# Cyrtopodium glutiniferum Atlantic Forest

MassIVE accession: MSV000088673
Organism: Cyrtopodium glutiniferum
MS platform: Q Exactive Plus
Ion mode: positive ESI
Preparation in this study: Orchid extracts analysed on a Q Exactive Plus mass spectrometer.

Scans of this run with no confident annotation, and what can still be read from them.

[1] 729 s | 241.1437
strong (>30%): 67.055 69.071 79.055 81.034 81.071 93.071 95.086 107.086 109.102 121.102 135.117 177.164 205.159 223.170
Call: Losses from the precursor: C5H8O4 to 109.102, C6H10O4 to 95.086. Peaks explained: 121.102 C9H13+, 93.071 C7H9+, 81.071 C6H9+. C13H21O4+; most likely C13H20O4 as [M+H]+. No structure assigned. Confidence 0.84.
Chance of each structure for C13H20O4 [M+H]+: 0.15 9-acetyloxynona-2,7-dienyl acetate, CC(=O)OCC=CCCCC=CCOC(C)=O; 0.85 not listed

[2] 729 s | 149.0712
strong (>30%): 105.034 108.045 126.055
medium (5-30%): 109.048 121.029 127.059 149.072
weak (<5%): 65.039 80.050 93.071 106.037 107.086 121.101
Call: Tentative composition C8H9N2O+.

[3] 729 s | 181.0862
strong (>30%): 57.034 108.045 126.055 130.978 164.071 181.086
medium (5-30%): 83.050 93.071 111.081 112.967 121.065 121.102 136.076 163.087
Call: Losses from the precursor: C2H4O2 to 121.065. C10H13O3+; most likely C10H12O3 as [M+H]+. No structure assigned. Confidence 0.78.

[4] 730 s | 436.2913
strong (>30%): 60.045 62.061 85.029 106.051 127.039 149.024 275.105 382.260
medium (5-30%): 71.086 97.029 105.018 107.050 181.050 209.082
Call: Main product ions: 149.024 C8H5O3+, 127.039 C6H7O3+, 85.029 C4H5O2+. Tentative composition C21H42NO8+. Confidence 0.58.

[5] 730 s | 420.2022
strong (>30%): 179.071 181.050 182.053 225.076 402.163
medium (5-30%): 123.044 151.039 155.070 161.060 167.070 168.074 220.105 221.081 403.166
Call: C22H30NO7+; most likely C22H26O7 as [M+NH4]+. No structure assigned. Confidence 0.87.

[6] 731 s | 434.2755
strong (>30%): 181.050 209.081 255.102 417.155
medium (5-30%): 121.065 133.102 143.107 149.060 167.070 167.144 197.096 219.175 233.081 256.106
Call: Tentative composition C21H40NO8+. Another ion of the same compound would help confirm this. Confidence 0.88.

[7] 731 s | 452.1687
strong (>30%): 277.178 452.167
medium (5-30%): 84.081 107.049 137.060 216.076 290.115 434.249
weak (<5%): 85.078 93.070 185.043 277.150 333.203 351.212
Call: Small ions: 107.049 C7H7O+, 84.081 C5H10N+. No formula scored well. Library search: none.

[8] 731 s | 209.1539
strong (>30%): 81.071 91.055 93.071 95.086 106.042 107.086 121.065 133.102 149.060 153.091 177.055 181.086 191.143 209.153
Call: Losses from the precursor: H2O to 191.143, C4H8 to 153.091. Small ions: 121.065 C8H9O+, 95.086 C7H11+, 93.071 C7H9+, 91.055 C7H7+, 81.071 C6H9+. No formula scored well. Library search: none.

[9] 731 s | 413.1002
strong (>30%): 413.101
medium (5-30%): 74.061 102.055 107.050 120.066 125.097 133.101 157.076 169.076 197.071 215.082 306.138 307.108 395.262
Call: Small ions: 157.076 C10H9N2+, 125.097 C8H13O+, 120.066 C4H10NO3+, 102.055 C4H8NO2+, 74.061 C3H8NO+. No formula scored well. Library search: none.

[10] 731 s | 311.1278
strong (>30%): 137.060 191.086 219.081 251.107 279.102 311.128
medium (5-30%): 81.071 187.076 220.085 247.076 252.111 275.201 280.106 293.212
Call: Losses from the precursor: CH4O to 279.102, C2H4O2 to 251.107. Tentative composition C19H19O4+. This scan alone may not settle the call. Confidence 0.85.

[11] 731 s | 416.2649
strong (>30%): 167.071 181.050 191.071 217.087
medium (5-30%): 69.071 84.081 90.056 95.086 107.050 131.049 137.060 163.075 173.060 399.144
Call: Fragment formulas: 191.071 C11H11O3+, 181.050 C9H9O4+, 167.071 C9H11O3+. C21H38NO7+; most likely C21H37NO7 as [M+H]+. No structure assigned. Confidence 0.84.

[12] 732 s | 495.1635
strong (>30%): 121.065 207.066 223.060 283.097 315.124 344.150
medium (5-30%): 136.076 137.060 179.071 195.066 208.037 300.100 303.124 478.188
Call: Small ions: 136.076 C8H10NO+, 121.065 C8H9O+. No formula scored well. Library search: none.

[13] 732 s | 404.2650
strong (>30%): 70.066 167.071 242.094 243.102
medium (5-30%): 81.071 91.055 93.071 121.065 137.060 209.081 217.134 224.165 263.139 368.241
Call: Tentative composition C20H38NO7+.

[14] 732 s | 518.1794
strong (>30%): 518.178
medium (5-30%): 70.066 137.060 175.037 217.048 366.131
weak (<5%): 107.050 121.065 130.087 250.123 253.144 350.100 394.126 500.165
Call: Small ions: 130.087 C6H12NO2+, 121.065 C8H9O+, 107.050 C7H7O+, 70.066 C4H8N+. No formula scored well. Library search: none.

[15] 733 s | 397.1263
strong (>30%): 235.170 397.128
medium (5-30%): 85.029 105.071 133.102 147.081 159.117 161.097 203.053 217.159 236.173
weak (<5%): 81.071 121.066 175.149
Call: Ion formula C20H22NaO7+; adduct and structure open. Another ion of the same compound would help confirm this.

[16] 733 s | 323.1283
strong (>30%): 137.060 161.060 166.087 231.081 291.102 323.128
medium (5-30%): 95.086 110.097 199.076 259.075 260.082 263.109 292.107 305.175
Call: Losses from the precursor: CH4O to 291.102, C2H4O2 to 263.109. Tentative composition C20H19O4+.

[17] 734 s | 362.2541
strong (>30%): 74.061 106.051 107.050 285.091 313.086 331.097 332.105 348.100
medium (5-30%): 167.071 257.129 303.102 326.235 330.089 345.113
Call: Losses from the precursor: 2 H2O to 326.235. Tentative composition C18H36NO6+. This scan alone may not settle the call. Some main peaks are unassigned, so the spectrum may be mixed.

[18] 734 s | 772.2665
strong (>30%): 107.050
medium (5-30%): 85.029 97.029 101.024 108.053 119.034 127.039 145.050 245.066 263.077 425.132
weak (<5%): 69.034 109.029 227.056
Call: C34H46NO19+; most likely C34H42O19 as [M+NH4]+. No structure assigned. Confidence 0.87.

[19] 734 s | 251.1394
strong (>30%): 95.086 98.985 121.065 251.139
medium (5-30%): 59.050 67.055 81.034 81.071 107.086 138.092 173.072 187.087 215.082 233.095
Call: Fragment formulas: 121.065 C8H9O+, 95.086 C7H11+, 59.050 C3H7O+. Tentative composition C13H19N2O3+. Confidence 0.69.
Chance of each structure for C13H18N2O3 [M+H]+: 0.30 Heptabarb, CCC1(C2=CCCCCC2)C(=O)NC(=O)NC1=O; 0.70 not listed

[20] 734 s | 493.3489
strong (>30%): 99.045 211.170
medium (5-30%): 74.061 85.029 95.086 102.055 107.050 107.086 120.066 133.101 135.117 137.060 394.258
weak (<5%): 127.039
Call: Small ions: 135.117 C10H15+, 120.066 C4H10NO3+, 107.050 C7H7O+, 99.045 C5H7O2+, 74.061 C3H8NO+. Tentative formulas, best first: C24H49N2O8+ (score 0.29, explains 84%). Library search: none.

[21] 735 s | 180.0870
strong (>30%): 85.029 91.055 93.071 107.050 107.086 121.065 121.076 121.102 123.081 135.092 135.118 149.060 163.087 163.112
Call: Ion formula C6H14NO5+; adduct and structure open. Another ion of the same compound would help confirm this. Some main peaks are unassigned, so the spectrum may be mixed.

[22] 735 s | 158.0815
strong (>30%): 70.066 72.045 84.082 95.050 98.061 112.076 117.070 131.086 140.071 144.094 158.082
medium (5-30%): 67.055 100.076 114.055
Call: Losses from the precursor: H2O to 140.071, CH2O2 to 112.076, C2H4O2 to 98.061, C2H2O3 to 84.082. Assigned ions: 140.071 C7H10NO2+, 112.076 C6H10NO+, 98.061 C5H8NO+, 72.045 C3H6NO+. C7H12NO3+; most likely C7H11NO3 as [M+H]+. No structure assigned. Confidence 0.75.

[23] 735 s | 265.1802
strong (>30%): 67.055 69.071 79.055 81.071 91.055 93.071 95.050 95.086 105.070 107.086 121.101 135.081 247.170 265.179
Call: Losses from the precursor: H2O to 247.170. Small ions: 107.086 C8H11+, 93.071 C7H9+, 81.071 C6H9+, 69.071 C5H9+, 67.055 C5H7+. No formula scored well. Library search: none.

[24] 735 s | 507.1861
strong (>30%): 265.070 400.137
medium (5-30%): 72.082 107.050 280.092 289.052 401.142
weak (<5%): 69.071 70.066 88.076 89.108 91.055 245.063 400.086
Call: Small ions: 107.050 C7H7O+, 72.082 C4H10N+. No formula scored well. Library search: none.

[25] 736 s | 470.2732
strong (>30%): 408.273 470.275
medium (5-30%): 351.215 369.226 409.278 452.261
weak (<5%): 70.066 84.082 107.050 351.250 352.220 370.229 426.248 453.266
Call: Fragment formulas: 426.248 C20H37NNaO7+, 408.273 C21H39NNaO5+, 369.226 C18H34NaO6+, 351.215 C18H32NaO5+, 107.050 C7H7O+. C22H41NNaO8+; most likely C22H41NO8 as [M+Na]+. No structure assigned. Confidence 0.79.
Chance of each structure for C22H41NO8 [M+Na]+: 0.06 CC(O)C(NC(=O)CCCCCCCCCCCOC1OC(C)C(O)CC1O)C(=O)O (in silico); 0.05 CC(CCCCCCCCCC(=O)NC(C(=O)O)C(C)O)OC1OC(C)C(O)CC1O (in silico); 0.89 not listed

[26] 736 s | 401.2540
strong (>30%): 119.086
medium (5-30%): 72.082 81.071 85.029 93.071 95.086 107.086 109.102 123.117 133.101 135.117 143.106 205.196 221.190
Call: Losses from the precursor: C6H12O6 to 221.190. C21H37O7+; most likely C21H36O7 as [M+H]+. No structure assigned. Confidence 0.74.

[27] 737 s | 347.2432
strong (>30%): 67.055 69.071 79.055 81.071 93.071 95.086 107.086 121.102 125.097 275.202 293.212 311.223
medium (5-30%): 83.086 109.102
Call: Losses from the precursor: 2 H2O to 311.223, 3 H2O to 293.212. Tentative composition C18H35O6+. Confidence 0.89.
Chance of each structure for C18H34O6 [M+H]+: 0.20 Phloionic acid, O=C(O)CCCCCCCC(O)C(O)CCCCCCCC(=O)O; 0.80 not listed

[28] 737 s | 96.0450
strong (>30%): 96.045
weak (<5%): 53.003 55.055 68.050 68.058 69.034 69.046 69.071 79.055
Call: Losses from the precursor: HCN to 69.034, CO to 68.050. Main product ions: 69.034 C4H5O+, 68.050 C4H6N+, 53.003 C3HO+. Tentative composition C5H6NO+. Confidence 0.57.

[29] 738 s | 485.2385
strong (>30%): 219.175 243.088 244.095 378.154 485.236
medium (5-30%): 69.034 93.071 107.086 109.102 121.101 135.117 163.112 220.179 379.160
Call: Small ions: 135.117 C10H15+, 121.101 C9H13+, 109.102 C8H13+, 107.086 C8H11+, 93.071 C7H9+. No formula scored well. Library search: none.
